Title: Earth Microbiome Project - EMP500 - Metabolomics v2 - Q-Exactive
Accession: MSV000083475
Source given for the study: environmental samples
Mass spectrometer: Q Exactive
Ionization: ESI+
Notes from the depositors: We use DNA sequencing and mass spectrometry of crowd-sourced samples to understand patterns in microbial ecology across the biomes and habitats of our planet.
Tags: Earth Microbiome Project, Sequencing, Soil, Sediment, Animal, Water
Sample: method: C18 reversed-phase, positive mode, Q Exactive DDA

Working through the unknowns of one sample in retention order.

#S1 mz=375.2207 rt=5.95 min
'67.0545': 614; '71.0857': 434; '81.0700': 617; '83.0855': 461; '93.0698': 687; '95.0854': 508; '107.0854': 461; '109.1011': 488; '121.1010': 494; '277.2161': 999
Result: Ion C19H35O5S+, likely [M+H]+ of C19H34O5S; structure open. Another ion of the same compound would help confirm this.
Peaks: 67.0545 C5H7+; 71.0857 C5H11+; 81.0700 C6H9+; 83.0855 C6H11+; 93.0698 C7H9+; 95.0854 C7H11+; 107.0854 C8H11+; 109.1011 C8H13+; 277.2161 C18H29O2+ (loss of CH6O3S)

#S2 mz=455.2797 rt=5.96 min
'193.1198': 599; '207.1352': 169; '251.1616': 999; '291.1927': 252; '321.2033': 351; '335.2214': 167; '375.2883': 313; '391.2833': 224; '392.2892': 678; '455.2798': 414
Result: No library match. Formula: undetermined.

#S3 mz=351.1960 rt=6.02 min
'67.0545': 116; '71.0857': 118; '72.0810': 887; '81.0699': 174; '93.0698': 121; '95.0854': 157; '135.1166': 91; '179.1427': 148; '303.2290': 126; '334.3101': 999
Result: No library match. Formula: undetermined. By mass alone: 135.1166 C10H15+, 95.0854 C7H11+, 93.0698 C7H9+, 81.0699 C6H9+, 72.0810 C4H10N+, 71.0857 C5H11+, 67.0545 C5H7+.

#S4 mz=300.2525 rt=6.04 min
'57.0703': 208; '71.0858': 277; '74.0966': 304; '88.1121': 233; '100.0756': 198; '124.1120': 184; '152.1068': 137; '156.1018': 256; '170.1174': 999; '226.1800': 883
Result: Ion C17H34NO3+, likely [M+H]+ of C17H33NO3; structure open.
Structure candidates for C17H33NO3 [M+H]+, most likely first: 9-(octylamino)-9-oxononanoic acid, CCCCCCCCNC(=O)CCCCCCCC(=O)O 24%; other 76%
Peaks: 57.0703 C4H9+; 71.0858 C5H11+; 74.0966 C4H12N+; 88.1121 C5H14N+; 100.0756 C5H10NO+; 124.1120 C8H14N+; 152.1068 C9H14NO+; 156.1018 C8H14NO2+; 170.1174 C9H16NO2+; 226.1800 C13H24NO2+ (loss of C4H10O)

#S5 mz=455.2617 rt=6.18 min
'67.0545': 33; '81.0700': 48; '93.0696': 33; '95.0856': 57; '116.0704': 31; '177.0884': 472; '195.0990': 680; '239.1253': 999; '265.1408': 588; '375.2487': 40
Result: Tentative composition C22H40NaO8+.
Peaks: 81.0700 C6H9+; 95.0856 C7H11+; 177.0884 C9H14NaO2+; 195.0990 C9H16NaO3+; 239.1253 C11H20NaO4+; 265.1408 C13H22NaO4+

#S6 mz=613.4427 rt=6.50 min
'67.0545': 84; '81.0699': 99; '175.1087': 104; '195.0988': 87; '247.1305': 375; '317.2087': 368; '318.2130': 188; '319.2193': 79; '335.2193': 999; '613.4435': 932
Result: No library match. Formula: undetermined. By mass alone: 81.0699 C6H9+, 67.0545 C5H7+.

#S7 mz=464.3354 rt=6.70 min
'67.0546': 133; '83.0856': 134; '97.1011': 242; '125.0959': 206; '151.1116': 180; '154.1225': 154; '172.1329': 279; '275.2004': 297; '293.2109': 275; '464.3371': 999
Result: Tentative composition C27H46NO5+.
Peaks: 67.0546 C5H7+; 83.0856 C6H11+; 97.1011 C7H13+; 125.0959 C8H13O+; 151.1116 C10H15O+; 154.1225 C9H16NO+; 172.1329 C9H18NO2+; 275.2004 C18H27O2+; 293.2109 C18H29O3+; 464.3371 precursor

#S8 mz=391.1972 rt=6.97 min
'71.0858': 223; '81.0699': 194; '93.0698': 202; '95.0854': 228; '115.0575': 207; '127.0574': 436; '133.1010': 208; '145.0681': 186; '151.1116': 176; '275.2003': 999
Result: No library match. Candidate ion formulas, none certain: C19H35O4S2+ 0.15. By mass alone: 151.1116 C10H15O+, 133.1010 C10H13+, 95.0854 C7H11+, 93.0698 C7H9+, 81.0699 C6H9+, 71.0858 C5H11+.

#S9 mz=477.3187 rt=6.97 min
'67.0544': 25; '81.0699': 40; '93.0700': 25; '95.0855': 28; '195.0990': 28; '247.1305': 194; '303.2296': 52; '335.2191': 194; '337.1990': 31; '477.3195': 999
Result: Tentative composition C26H46NaO6+.
Peaks: 67.0544 C5H7+; 81.0699 C6H9+; 93.0700 C7H9+; 95.0855 C7H11+; 195.0990 C9H16NaO3+; 247.1305 C13H20NaO3+; 303.2296 C18H32NaO2+; 335.2191 C18H32NaO4+; 337.1990 C17H30NaO5+; 477.3195 precursor

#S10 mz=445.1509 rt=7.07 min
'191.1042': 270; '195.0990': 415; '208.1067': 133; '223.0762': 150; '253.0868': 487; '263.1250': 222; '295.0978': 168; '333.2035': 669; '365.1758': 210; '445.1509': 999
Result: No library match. Formula: undetermined.

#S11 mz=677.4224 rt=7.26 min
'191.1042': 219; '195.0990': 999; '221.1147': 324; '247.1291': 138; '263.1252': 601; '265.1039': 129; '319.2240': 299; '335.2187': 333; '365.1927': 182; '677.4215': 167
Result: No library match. Candidate ion formulas, none certain: C36H62NaO10+ 0.12.

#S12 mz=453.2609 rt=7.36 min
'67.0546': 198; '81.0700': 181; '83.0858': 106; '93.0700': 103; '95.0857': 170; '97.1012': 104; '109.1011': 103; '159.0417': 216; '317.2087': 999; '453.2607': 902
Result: Tentative composition C26H38NaO5+. Another ion of the same compound would help confirm this.
Peaks: 67.0546 C5H7+; 81.0700 C6H9+; 83.0858 C6H11+; 93.0700 C7H9+; 95.0857 C7H11+; 97.1012 C7H13+; 109.1011 C8H13+; 159.0417 C8H8NaO2+; 317.2087 C18H30NaO3+; 453.2607 precursor

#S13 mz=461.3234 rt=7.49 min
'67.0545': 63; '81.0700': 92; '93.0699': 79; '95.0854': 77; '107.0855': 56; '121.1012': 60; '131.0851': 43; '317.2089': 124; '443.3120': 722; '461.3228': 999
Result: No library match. Candidate ion formulas, none certain: C26H46NaO5+ 0.67. Top candidate: [M+Na]+ of C26H46O5. If C26H46NaO5+: fragment formulas: 443.3120 C26H44NaO4+, 317.2089 C18H30NaO3+, 131.0851 C10H11+, 107.0855 C8H11+, 95.0854 C7H11+, 93.0699 C7H9+, 81.0700 C6H9+, 67.0545 C5H7+. Mass differences fit H2O to 443.3120.

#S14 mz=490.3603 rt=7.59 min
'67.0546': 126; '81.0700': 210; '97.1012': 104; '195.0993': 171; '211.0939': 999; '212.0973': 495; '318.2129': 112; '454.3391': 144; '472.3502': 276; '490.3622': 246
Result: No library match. Formula: undetermined. Mass differences fit H2O to 472.3502, 2 H2O to 454.3391. By mass alone: 97.1012 C7H13+, 81.0700 C6H9+, 67.0546 C5H7+.

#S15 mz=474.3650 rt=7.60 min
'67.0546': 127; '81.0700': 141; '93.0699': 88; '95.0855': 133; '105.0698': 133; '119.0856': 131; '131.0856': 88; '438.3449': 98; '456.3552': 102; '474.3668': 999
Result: Ion C30H49O4+, likely [M+H]+ of C30H48O4; structure open. The selected precursor is its M+1 isotope peak.

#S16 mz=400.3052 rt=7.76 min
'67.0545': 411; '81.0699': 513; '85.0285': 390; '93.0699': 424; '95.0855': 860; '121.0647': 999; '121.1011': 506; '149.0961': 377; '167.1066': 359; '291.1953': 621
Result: Tentative composition C22H42NO5+.
Peaks: 67.0545 C5H7+; 81.0699 C6H9+; 85.0285 C4H5O2+; 93.0699 C7H9+; 95.0855 C7H11+; 121.0647 C8H9O+; 149.0961 C10H13O+; 167.1066 C10H15O2+

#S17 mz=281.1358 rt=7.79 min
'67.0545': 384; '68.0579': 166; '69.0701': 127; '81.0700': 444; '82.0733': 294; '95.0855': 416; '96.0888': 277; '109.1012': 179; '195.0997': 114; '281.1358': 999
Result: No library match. Candidate ion formulas, none certain: C19H21S+ 0.12. By mass alone: 109.1012 C8H13+, 95.0855 C7H11+, 81.0700 C6H9+, 69.0701 C5H9+, 67.0545 C5H7+.

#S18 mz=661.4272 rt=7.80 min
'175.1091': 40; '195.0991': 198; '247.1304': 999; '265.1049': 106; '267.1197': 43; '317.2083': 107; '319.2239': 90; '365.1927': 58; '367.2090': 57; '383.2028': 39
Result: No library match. Candidate ion formulas, none certain: C36H62NaO9+ 0.36.

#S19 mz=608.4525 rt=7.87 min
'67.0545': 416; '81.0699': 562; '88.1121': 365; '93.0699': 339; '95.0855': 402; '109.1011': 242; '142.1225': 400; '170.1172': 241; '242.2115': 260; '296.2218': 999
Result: Tentative composition C35H62NO7+.
Peaks: 67.0545 C5H7+; 81.0699 C6H9+; 88.1121 C5H14N+; 93.0699 C7H9+; 95.0855 C7H11+; 109.1011 C8H13+; 142.1225 C8H16NO+; 170.1172 C9H16NO2+; 242.2115 C14H28NO2+; 296.2218 C17H30NO3+

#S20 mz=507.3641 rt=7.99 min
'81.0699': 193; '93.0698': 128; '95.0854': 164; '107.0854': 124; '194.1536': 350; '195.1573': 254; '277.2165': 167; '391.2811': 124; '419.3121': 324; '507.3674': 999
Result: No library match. Formula: undetermined. By mass alone: 107.0854 C8H11+, 95.0854 C7H11+, 93.0698 C7H9+, 81.0699 C6H9+.

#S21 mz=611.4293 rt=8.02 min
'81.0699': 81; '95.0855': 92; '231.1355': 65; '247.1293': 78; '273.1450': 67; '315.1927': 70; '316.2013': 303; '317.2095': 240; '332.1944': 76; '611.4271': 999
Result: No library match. Formula: undetermined. By mass alone: 95.0855 C7H11+, 81.0699 C6H9+.

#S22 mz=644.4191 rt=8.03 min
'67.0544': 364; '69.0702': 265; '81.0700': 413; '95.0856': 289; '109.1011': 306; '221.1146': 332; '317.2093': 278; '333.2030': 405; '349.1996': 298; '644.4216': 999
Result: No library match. Formula: undetermined. By mass alone: 109.1011 C8H13+, 95.0856 C7H11+, 81.0700 C6H9+, 69.0702 C5H9+, 67.0544 C5H7+.

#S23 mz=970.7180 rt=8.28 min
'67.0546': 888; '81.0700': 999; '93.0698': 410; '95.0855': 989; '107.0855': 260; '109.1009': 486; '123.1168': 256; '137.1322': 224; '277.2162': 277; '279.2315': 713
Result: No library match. Formula: undetermined. By mass alone: 137.1322 C10H17+, 123.1168 C9H15+, 109.1009 C8H13+, 107.0855 C8H11+, 95.0855 C7H11+, 93.0698 C7H9+, 81.0700 C6H9+, 67.0546 C5H7+.

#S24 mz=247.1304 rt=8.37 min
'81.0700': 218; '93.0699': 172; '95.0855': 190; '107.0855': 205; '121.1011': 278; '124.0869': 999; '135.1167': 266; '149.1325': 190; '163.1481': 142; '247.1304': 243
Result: Composition C13H20NaO3+; not identified further. Another ion of the same compound would help confirm this.
Peaks: 81.0700 C6H9+; 93.0699 C7H9+; 95.0855 C7H11+; 107.0855 C8H11+; 135.1167 C10H15+; 149.1325 C11H17+ (loss of C2H3NaO3); 163.1481 C12H19+ (loss of CHNaO3); 247.1304 precursor

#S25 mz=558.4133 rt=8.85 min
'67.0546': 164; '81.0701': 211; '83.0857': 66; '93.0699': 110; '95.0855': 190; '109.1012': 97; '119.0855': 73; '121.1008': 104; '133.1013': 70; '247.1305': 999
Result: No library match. Formula: undetermined. By mass alone: 133.1013 C10H13+, 119.0855 C9H11+, 109.1012 C8H13+, 95.0855 C7H11+, 93.0699 C7H9+, 83.0857 C6H11+, 81.0701 C6H9+, 67.0546 C5H7+.

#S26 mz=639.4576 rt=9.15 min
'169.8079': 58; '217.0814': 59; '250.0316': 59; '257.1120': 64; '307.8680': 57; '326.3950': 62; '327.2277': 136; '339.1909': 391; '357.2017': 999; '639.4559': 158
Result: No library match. Candidate ion formulas, none certain: C35H63N2O8+ 0.39.

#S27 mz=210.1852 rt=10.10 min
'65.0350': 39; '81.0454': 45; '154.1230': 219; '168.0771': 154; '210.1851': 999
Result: Ion C13H24NO+, likely [M+H]+ of C13H23NO; structure open.
